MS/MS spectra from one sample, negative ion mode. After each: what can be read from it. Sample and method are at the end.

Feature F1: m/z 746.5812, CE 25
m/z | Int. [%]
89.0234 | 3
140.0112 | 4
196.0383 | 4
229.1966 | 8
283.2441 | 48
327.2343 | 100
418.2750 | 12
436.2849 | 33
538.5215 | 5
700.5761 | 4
Tentative composition C41H80NO10-. The spectrum may be mixed. It comes off at 608 s.
Peak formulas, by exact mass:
m/z 229.1966 C17H25-
m/z 283.2441 C21H31-
m/z 327.2343 C22H31O2-
m/z 538.5215 C34H68NO3-
m/z 700.5761 C40H78NO8-

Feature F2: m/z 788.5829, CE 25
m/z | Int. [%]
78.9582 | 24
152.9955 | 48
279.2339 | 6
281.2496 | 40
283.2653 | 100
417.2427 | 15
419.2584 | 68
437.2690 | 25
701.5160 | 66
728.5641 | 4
Likely formula C43H84NO9P ([M-H]-, ion C43H83NO9P-). Likely class: Glycerophospholipids. The spectrum may be mixed. It comes off at 638 s.
Peak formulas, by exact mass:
m/z 152.9955 C3H6O5P-
m/z 279.2339 C18H31O2-
m/z 281.2496 C18H33O2-
m/z 283.2653 C18H35O2-
m/z 417.2427 C21H38O6P-
m/z 419.2584 C21H40O6P-
m/z 437.2690 C21H42O7P-
m/z 701.5160 C39H74O8P-

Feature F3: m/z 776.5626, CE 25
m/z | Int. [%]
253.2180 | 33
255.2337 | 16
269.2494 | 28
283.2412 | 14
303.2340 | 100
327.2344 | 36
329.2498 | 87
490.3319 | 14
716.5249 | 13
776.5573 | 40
Likely formula C45H80NO7P ([M-H]-, ion C45H79NO7P-). It comes off at 601 s.
Peak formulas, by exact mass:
m/z 253.2180 C16H29O2-
m/z 255.2337 C16H31O2-
m/z 269.2494 C17H33O2-
m/z 303.2340 C20H31O2-
m/z 327.2344 C22H31O2-
m/z 329.2498 C22H33O2-
m/z 490.3319 C25H49NO6P-
m/z 776.5573 precursor

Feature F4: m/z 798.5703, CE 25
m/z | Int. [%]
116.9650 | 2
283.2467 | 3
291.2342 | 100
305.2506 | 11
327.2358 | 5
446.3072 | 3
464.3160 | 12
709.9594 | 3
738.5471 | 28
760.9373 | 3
Tentative composition C44H81NO9P-. It comes off at 613 s.
Peak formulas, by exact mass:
m/z 291.2342 C19H31O2-
m/z 464.3160 C23H47NO6P-
m/z 738.5471 C42H77NO7P-

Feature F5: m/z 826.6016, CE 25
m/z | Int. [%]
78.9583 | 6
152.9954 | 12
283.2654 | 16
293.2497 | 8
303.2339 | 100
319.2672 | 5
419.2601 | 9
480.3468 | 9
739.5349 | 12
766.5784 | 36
Tentative composition C46H85NO9P-. It comes off at 645 s.
Peak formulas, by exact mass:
m/z 78.9583 O3P-
m/z 152.9954 C3H6O5P-
m/z 283.2654 C18H35O2-
m/z 293.2497 C19H33O2-
m/z 303.2339 C20H31O2-
m/z 419.2601 C28H35O3-
m/z 480.3468 C24H51NO6P-
m/z 739.5349 C45H74NO5P-•
m/z 766.5784 C44H81NO7P-

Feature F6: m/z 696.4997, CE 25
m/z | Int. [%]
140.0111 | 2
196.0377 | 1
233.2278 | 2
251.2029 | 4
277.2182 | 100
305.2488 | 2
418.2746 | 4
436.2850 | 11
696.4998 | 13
Likely formula C39H72NO7P ([M-H]-, ion C39H71NO7P-). Likely class: Glycerophospholipids. It comes off at 604 s.
Peak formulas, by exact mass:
m/z 277.2182 C18H29O2-
m/z 418.2746 C21H41NO5P-
m/z 436.2850 C21H43NO6P-
m/z 696.4998 precursor

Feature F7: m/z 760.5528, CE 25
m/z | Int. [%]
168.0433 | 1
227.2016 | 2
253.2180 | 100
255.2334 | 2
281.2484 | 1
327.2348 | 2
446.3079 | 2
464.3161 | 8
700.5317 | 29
A weak lead: PC O-32:2, C40H78NO7P, [M+HCOO]-. It comes off at 598 s.
Peak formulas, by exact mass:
m/z 253.2180 C16H29O2-
m/z 464.3161 C23H47NO6P-
m/z 700.5317 C39H75NO7P-

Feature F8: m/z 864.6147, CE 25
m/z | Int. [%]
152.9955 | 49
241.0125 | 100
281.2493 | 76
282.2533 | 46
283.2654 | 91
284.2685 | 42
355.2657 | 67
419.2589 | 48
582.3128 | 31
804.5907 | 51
Tentative composition C49H87NO9P-. The spectrum may be mixed. It comes off at 629 s.
Peak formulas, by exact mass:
m/z 152.9955 C3H6O5P-
m/z 241.0125 C6H10O8P-
m/z 281.2493 C18H33O2-
m/z 283.2654 C18H35O2-
m/z 355.2657 C24H35O2-
m/z 419.2589 C21H40O6P-

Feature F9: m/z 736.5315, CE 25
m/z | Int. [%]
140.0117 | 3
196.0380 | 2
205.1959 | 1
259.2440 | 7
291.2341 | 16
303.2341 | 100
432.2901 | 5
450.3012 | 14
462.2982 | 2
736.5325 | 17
Tentative composition C42H75NO7P-. It comes off at 644 s.
Peak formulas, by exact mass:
m/z 259.2440 C19H31-
m/z 291.2341 C19H31O2-
m/z 303.2341 C20H31O2-
m/z 432.2901 C22H43NO5P-
m/z 450.3012 C22H45NO6P-
m/z 736.5325 precursor

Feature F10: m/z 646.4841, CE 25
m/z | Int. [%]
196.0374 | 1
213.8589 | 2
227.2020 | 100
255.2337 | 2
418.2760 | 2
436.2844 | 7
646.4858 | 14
Probably PE O-30:1, C35H70NO7P, as [M-H]-. It comes off at 610 s.
Peak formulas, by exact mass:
m/z 227.2020 C14H27O2-
m/z 436.2844 C21H43NO6P-
m/z 646.4858 precursor

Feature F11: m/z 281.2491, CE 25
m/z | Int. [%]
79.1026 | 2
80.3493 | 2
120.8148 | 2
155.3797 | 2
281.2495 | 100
Composition C18H33O2-; not identified further. A better scan would help confirm this. It comes off at 633 s.

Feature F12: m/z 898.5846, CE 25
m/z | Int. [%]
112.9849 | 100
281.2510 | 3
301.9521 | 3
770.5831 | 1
Tentative composition C46H86NNaO12P-. Another ion of the same compound would help confirm this. It comes off at 643 s.

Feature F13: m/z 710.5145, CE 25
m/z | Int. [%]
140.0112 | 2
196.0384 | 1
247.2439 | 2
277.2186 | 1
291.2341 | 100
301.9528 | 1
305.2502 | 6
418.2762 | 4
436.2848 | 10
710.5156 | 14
Tentative composition C40H73NO7P-. It comes off at 639 s.
Peak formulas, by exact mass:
m/z 291.2341 C19H31O2-
m/z 305.2502 C20H33O2-
m/z 436.2848 C21H43NO6P-
m/z 710.5156 precursor

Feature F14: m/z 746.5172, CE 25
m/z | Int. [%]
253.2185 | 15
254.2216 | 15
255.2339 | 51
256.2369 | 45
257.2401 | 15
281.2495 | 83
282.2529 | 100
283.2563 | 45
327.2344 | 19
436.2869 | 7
Tentative composition C43H73NO7P-. The spectrum may be mixed. It comes off at 647 s.
Peak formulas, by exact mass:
m/z 253.2185 C16H29O2-
m/z 255.2339 C16H31O2-
m/z 281.2495 C18H33O2-
m/z 327.2344 C22H31O2-
m/z 436.2869 C28H38NO3-

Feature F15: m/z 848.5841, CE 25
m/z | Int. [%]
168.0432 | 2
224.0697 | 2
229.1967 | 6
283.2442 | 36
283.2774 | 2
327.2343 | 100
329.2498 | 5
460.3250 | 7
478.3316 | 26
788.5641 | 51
Likely formula C47H82NO7P ([M+HCOO]-, ion C48H83NO9P-). Likely class: Glycerophospholipids. It comes off at 612 s.
Peak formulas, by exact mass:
m/z 229.1967 C17H25-
m/z 283.2442 C21H31-
m/z 327.2343 C22H31O2-
m/z 329.2498 C22H33O2-
m/z 478.3316 C24H49NO6P-
m/z 788.5641 C46H79NO7P-

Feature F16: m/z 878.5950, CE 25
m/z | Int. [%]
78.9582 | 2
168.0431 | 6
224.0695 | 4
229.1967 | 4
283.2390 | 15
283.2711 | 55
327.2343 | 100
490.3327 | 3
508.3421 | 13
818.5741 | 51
A weak lead: PC 40:6, C48H84NO8P, [M+HCOO]-. It comes off at 618 s.
Peak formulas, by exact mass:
m/z 168.0431 C4H11NO4P-
m/z 224.0695 C7H15NO5P-
m/z 327.2343 C22H31O2-
m/z 508.3421 C25H51NO7P-
m/z 818.5741 C47H81NO8P-

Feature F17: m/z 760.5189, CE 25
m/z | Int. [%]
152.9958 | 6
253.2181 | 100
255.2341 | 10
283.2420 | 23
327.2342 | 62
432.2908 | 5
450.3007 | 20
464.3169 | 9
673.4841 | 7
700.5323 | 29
Tentative composition C40H75NO10P-. Another ion of the same compound would help confirm this. The spectrum may be mixed. It comes off at 619 s.
Peak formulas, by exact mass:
m/z 152.9958 C3H6O5P-
m/z 253.2181 C16H29O2-
m/z 255.2341 C16H31O2-
m/z 327.2342 C22H31O2-
m/z 432.2908 C22H43NO5P-
m/z 450.3007 C22H45NO6P-
m/z 464.3169 C23H47NO6P-
m/z 673.4841 C37H70O8P-

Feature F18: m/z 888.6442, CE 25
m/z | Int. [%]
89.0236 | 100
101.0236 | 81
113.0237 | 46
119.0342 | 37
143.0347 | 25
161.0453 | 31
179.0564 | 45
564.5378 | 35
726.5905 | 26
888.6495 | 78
Tentative composition C48H90NO13-. It comes off at 631 s.

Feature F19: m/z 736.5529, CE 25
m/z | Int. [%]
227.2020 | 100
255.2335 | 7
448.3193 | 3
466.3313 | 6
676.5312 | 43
Probably PC O-30:0, C38H78NO7P, as [M+HCOO]-. It comes off at 597 s.
Peak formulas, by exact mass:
m/z 227.2020 C14H27O2-
m/z 255.2335 C16H31O2-
m/z 466.3313 C23H49NO6P-
m/z 676.5312 C37H75NO7P-

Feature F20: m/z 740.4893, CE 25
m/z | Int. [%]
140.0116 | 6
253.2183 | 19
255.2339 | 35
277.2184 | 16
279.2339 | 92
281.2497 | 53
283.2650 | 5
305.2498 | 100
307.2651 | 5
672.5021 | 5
Ranked ion formulas (unconfirmed): C40H71NO9P-, score 0.89; C42H66N3O8-, score 0.09. Top candidate: [M-H]- of C40H72NO9P. Under C40H71NO9P-: fragment formulas: 307.2651 C20H35O2-, 305.2498 C20H33O2-, 283.2650 C18H35O2-, 281.2497 C18H33O2-, 279.2339 C18H31O2-, 277.2184 C18H29O2-, 255.2339 C16H31O2-, 253.2183 C16H29O2-, 140.0116 C2H7NO4P-. The spectrum may be mixed. It comes off at 621 s.

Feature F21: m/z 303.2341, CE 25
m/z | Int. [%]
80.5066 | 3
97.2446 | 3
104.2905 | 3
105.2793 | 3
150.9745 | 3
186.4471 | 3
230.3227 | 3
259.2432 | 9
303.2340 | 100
Tentative composition C20H31O2-. A better scan would help confirm this. It comes off at 621 s.

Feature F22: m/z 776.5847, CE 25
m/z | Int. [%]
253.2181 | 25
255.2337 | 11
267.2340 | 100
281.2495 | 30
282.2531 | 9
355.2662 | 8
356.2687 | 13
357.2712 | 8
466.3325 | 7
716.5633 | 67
A weak lead: PC O-33:1, C41H82NO7P, [M+HCOO]-. It comes off at 644 s.
Peak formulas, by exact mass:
m/z 253.2181 C16H29O2-
m/z 255.2337 C16H31O2-
m/z 267.2340 C17H31O2-
m/z 281.2495 C18H33O2-
m/z 355.2662 C24H35O2-
m/z 466.3325 C23H49NO6P-
m/z 716.5633 C40H79NO7P-

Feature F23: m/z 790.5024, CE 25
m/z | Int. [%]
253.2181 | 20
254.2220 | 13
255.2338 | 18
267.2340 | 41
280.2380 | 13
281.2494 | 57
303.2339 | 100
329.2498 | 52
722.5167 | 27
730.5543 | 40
Probably PE O-36:5, C41H74NO7P, as [M-H+HCOONa]-. Another ion of the same compound would help confirm this. The spectrum may be mixed. It comes off at 618 s.
Peak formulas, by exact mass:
m/z 253.2181 C16H29O2-
m/z 255.2338 C16H31O2-
m/z 267.2340 C17H31O2-
m/z 281.2494 C18H33O2-
m/z 303.2339 C20H31O2-
m/z 329.2498 C22H33O2-
m/z 722.5167 C41H73NO7P-

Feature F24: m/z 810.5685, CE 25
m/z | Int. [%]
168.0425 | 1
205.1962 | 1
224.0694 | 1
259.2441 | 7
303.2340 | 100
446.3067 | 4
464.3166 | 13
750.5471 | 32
A weak lead: PC O-36:5, C44H80NO7P, [M+HCOO]-. It comes off at 596 s.
Peak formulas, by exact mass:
m/z 259.2441 C19H31-
m/z 303.2340 C20H31O2-
m/z 464.3166 C23H47NO6P-
m/z 750.5471 C43H77NO7P-

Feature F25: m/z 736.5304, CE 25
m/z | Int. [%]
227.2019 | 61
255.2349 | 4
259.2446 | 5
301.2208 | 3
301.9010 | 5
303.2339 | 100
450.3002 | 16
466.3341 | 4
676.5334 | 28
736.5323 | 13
Likely formula C42H76NO7P ([M-H]-, ion C42H75NO7P-). It comes off at 618 s.
Peak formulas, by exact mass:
m/z 227.2019 C14H27O2-
m/z 259.2446 C19H31-
m/z 303.2339 C20H31O2-
m/z 450.3002 C22H45NO6P-
m/z 736.5323 precursor

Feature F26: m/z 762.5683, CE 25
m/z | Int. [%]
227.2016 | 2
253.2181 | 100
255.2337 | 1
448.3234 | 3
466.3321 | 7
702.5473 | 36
A weak lead: PC O-32:1, C40H80NO7P, [M+HCOO]-. It comes off at 609 s.
Peak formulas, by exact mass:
m/z 253.2181 C16H29O2-
m/z 466.3321 C23H49NO6P-
m/z 702.5473 C39H77NO7P-

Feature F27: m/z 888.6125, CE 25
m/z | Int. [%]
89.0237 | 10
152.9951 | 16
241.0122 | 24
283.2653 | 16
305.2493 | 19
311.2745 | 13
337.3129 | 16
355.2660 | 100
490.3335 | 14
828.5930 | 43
A weak lead: PC O-42:8, C50H86NO7P, [M+HCOO]-. It comes off at 624 s.
Peak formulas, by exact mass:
m/z 89.0237 C3H5O3-
m/z 241.0122 C6H10O8P-
m/z 283.2653 C18H35O2-
m/z 305.2493 C20H33O2-
m/z 311.2745 C23H35-
m/z 337.3129 C22H41O2-
m/z 355.2660 C24H35O2-
m/z 490.3335 C32H44NO3-
m/z 828.5930 C49H83NO7P-

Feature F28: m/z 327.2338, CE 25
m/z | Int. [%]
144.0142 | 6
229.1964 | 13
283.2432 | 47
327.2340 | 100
Tentative composition C22H31O2-. May be an in-source fragment. It comes off at 599 s.
Peak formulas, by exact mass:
m/z 229.1964 C17H25-
m/z 283.2432 C21H31-
m/z 327.2340 precursor

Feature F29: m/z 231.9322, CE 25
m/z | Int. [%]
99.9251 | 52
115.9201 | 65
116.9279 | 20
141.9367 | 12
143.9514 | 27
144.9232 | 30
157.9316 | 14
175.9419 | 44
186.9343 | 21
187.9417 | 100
Reads as inorganic or metal-containing ion. It comes off at 615 s.

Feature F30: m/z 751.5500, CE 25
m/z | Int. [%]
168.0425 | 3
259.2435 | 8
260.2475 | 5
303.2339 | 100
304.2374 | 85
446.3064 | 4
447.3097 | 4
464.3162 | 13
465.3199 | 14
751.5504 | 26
Lipid PE O-38:5 (C43H78NO7P, [M-H]-); chains and positions are not fixed. The selected precursor is its M+1 isotope peak. It comes off at 598 s.

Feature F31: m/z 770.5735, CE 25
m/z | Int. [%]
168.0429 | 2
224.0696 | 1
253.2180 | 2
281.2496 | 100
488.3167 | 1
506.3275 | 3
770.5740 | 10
Likely formula C43H82NO8P ([M-H]-, ion C43H81NO8P-). It comes off at 637 s.
Peak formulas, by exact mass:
m/z 281.2496 C18H33O2-
m/z 770.5740 precursor
Possible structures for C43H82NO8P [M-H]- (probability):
PE-NMe2(18:1(11Z)/18:1(9Z)), CCCCCCC=CCCCCCCCCCC(=O)OCC(COP(=O)(O)OCCN(C)C)OC(=O)CCCCCCCC=CCCCCCCCC: 0.11
other: 0.89

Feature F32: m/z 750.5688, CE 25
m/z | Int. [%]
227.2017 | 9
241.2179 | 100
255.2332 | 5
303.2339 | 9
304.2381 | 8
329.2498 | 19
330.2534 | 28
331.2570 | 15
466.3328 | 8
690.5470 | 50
A weak lead: PC O-31:0, C39H80NO7P, [M+HCOO]-. It comes off at 619 s.
Peak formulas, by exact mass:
m/z 227.2017 C14H27O2-
m/z 241.2179 C15H29O2-
m/z 255.2332 C16H31O2-
m/z 303.2339 C20H31O2-
m/z 329.2498 C22H33O2-
m/z 466.3328 C23H49NO6P-
m/z 690.5470 C38H77NO7P-

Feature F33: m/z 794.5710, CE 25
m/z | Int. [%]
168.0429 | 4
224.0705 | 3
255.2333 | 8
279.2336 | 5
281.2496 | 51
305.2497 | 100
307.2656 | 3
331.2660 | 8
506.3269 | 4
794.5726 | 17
Likely formula C45H82NO8P ([M-H]-, ion C45H81NO8P-). Likely class: Glycerophospholipids. It comes off at 605 s.
Peak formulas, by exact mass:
m/z 168.0429 C4H11NO4P-
m/z 255.2333 C16H31O2-
m/z 279.2336 C18H31O2-
m/z 281.2496 C18H33O2-
m/z 305.2497 C20H33O2-
m/z 331.2660 C22H35O2-
m/z 506.3269 C25H49NO7P-
m/z 794.5726 precursor
Possible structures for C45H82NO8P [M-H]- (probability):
PE-NMe2(20:3(5Z,8Z,11Z)/18:1(11Z)), CCCCCCC=CCCCCCCCCCC(=O)OC(COC(=O)CCCC=CCC=CCC=CCCCCCCCC)COP(=O)(O)OCCN(C)C: 0.20
PE-NMe2(18:1(11Z)/20:3(8Z,11Z,14Z)), CCCCCC=CCC=CCC=CCCCCCCC(=O)OC(COC(=O)CCCCCCCCCC=CCCCCCC)COP(=O)(O)OCCN(C)C: 0.16
other: 0.64

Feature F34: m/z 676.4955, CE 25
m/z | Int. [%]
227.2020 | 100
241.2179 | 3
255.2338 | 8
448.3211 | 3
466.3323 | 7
Likely formula C36H72NO8P ([M-H]-, ion C36H71NO8P-). The spectrum may be mixed. It comes off at 599 s.
Peak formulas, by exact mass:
m/z 227.2020 C14H27O2-
m/z 255.2338 C16H31O2-
m/z 466.3323 C23H49NO6P-

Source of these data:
Sample origin: Homo sapiens
Instrument: ABI Sciex 6600 TripleTOF
Run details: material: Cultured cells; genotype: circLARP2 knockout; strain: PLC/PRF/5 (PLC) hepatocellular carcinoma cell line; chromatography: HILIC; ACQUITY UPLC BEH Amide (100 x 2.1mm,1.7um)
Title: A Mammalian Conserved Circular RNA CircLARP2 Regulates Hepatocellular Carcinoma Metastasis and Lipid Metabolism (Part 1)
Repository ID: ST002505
